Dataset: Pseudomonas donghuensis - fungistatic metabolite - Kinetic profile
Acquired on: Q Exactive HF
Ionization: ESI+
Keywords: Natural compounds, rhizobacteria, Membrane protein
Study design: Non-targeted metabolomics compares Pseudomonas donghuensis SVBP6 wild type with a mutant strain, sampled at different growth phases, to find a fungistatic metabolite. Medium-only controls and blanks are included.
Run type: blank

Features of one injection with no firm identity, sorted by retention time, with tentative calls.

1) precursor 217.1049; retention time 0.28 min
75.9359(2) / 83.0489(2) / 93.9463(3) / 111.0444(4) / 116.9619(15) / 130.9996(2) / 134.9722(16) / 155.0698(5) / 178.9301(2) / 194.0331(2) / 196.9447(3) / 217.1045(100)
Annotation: By mass alone: 83.0489 C5H7O+.

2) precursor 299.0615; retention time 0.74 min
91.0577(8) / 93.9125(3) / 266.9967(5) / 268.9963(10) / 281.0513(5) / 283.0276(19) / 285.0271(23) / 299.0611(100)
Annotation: Likely metal adduct ion. (p = 0.52)

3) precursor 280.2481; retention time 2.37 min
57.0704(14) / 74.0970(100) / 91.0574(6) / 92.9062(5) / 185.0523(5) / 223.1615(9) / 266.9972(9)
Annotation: By mass alone: 74.0970 C4H12N+, 57.0704 C4H9+.

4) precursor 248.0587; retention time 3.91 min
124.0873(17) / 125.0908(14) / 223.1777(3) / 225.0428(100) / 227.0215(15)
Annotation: Likely siloxane background ion. (p = 0.95)

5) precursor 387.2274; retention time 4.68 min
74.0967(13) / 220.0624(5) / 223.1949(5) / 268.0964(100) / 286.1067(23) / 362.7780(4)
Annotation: Best ion formula, uncertain: C22H31N2O4+. Some main peaks are unassigned, so the spectrum may be mixed.

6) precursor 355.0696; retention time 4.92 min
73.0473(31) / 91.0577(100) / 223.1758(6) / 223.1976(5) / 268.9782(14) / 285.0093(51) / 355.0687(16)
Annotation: Likely siloxane background ion. (p = 0.95)

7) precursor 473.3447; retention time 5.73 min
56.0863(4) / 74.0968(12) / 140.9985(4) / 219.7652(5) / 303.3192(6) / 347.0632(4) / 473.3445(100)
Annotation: The ion is C24H50NaO7+. This ion alone may not settle the call.

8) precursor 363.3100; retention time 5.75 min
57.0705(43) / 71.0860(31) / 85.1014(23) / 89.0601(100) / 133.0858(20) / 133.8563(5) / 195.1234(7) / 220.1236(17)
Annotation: Likely 3,6,9,12-Tetraoxatetracosan-1-ol, CCCCCCCCCCCCOCCOCCOCCOCCO or a close isomer (C20H42O5, [M+H]+). Class: Organooxygen compounds. (p = 0.79).
Annotated peaks: 57.0705: C4H9+ | 71.0860: C5H11+ | 85.1014: C6H13+ | 195.1234: C8H19O5+
Candidates for C20H42O5 [M+H]+, with the chance of each: 3,6,9,12-Tetraoxatetracosan-1-ol, CCCCCCCCCCCCOCCOCCOCCOCCO (0.79) | none of these (0.21)

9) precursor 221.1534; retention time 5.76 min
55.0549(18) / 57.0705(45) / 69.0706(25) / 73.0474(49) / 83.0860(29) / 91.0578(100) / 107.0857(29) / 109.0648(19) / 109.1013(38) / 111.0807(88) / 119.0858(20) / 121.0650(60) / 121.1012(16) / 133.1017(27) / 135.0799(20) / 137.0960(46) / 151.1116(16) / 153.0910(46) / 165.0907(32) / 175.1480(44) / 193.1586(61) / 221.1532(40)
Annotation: The ion is C14H21O2+. (p = 1.00).
Annotated peaks: 55.0549: C4H7+ | 57.0705: C4H9+ | 69.0706: C5H9+ | 83.0860: C6H11+ | 107.0857: C8H11+ | 109.0648: C7H9O+ | 109.1013: C8H13+ | 111.0807: C7H11O+ | 119.0858: C9H11+ | 121.0650: C8H9O+ | 121.1012: C9H13+ | 133.1017: C10H13+ (C4H8O2 lost) | 135.0799: C9H11O+ (C5H10O lost) | 137.0960: C9H13O+ (C5H8O lost) | 151.1116: C10H15O+ (C4H6O lost) | 153.0910: C9H13O2+ (C5H8 lost) | 165.0907: C10H13O2+ (C4H8 lost) | 175.1480: C13H19+ (CH2O2 lost) | 193.1586: C13H21O+ (CO lost) | 221.1532: precursor

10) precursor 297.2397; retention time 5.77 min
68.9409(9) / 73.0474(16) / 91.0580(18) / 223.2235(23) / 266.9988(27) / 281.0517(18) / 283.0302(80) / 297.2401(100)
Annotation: Likely siloxane background ion. (p = 0.95)

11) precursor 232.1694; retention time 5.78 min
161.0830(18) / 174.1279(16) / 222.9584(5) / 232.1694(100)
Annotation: Ion C15H22NO+, likely [M+H]+ of C15H21NO; structure open. (p = 0.82).
Annotated peaks: 161.0830: C10H11NO+• | 174.1279: C12H16N+ (C3H6O lost) | 232.1694: precursor

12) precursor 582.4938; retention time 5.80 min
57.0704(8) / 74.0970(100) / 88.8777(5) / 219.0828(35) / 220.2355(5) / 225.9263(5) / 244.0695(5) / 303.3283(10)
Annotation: By mass alone: 74.0970 C4H12N+, 57.0704 C4H9+.

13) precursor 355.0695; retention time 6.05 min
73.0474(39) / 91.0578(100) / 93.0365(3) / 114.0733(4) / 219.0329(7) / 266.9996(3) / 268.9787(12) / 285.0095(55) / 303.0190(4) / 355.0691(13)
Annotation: Likely siloxane background ion. (p = 0.95)

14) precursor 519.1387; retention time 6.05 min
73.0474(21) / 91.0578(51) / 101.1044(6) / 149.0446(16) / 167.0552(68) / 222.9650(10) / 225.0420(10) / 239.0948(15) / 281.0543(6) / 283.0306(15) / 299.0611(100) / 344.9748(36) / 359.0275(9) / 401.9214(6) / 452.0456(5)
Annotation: Likely siloxane background ion. (p = 0.95)

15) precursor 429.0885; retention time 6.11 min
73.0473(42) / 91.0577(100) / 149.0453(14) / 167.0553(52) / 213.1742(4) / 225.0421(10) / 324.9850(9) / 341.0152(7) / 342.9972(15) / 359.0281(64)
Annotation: Likely siloxane background ion. (p = 0.95)

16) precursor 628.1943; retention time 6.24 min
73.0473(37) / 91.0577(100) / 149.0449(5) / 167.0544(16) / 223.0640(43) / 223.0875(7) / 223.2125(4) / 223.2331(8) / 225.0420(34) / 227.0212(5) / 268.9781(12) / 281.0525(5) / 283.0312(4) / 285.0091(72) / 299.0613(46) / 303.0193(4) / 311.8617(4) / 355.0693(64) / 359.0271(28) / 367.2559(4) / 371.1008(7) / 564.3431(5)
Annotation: Likely siloxane background ion. (p = 0.95)

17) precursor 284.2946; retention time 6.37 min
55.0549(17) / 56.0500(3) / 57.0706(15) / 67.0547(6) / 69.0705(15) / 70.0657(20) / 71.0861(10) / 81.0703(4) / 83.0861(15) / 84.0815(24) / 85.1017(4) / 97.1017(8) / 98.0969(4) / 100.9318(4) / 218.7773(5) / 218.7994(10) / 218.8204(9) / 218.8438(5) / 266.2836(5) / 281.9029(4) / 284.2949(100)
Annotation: Ion C18H38NO+, likely [M+H]+ of C18H37NO; structure open. (p = 0.88).
Annotated peaks: 55.0549: C4H7+ | 56.0500: C3H6N+ | 57.0706: C4H9+ | 67.0547: C5H7+ | 69.0705: C5H9+ | 70.0657: C4H8N+ | 71.0861: C5H11+ | 81.0703: C6H9+ | 83.0861: C6H11+ | 84.0815: C5H10N+ | 85.1017: C6H13+ | 97.1017: C7H13+ | 98.0969: C6H12N+ | 266.2836: C18H36N+ (H2O lost) | 284.2949: precursor
Candidates for C18H37NO [M+H]+, with the chance of each: N-octadecylidenehydroxylamine, CCCCCCCCCCCCCCCCCC=NO (0.18) | none of these (0.82)

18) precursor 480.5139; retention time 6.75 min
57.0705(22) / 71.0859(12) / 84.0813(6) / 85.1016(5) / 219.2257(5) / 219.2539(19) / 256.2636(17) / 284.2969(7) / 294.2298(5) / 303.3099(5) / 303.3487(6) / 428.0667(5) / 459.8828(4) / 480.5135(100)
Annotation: Best ion formula, uncertain: C32H66NO+. (p = 0.77).
Annotated peaks: 57.0705: C4H9+ | 71.0859: C5H11+ | 84.0813: C5H10N+ | 85.1016: C6H13+ | 256.2636: C16H34NO+ | 480.5135: precursor

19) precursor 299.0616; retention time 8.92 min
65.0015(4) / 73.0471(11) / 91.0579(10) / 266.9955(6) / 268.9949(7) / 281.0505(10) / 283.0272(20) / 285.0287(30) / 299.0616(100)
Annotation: Likely metal adduct ion. (p = 0.52)
